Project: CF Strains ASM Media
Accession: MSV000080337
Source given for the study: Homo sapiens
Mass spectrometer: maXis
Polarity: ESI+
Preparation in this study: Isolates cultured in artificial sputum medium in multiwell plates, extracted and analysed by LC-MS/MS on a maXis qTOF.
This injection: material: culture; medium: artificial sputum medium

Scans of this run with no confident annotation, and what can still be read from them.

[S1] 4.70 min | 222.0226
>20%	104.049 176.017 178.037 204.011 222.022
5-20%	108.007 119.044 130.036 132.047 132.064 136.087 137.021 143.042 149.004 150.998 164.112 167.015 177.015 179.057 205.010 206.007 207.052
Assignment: C10H8NO3S+; most likely C10H7NO3S as [M+H]+. No structure assigned.

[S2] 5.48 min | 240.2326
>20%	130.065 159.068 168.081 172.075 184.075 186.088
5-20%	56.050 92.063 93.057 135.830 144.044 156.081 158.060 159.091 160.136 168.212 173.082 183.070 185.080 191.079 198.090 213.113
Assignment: Low-mass fragments fit 56.050 C3H6N+.

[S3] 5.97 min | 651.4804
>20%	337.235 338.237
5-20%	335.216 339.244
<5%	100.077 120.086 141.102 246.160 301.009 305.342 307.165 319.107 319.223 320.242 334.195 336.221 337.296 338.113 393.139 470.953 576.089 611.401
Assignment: Formula candidates: C33H67N2O10+ 0.10.

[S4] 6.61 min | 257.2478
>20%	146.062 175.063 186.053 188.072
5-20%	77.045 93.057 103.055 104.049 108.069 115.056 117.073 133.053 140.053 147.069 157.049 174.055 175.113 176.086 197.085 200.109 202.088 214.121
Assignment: Ion formula probably C16H33O2+. Some main peaks are unassigned, so the spectrum may be mixed.

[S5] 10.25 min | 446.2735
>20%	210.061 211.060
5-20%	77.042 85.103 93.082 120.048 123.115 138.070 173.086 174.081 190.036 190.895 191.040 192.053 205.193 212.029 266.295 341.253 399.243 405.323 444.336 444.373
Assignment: Low-mass fragments fit 85.103 C6H13+.
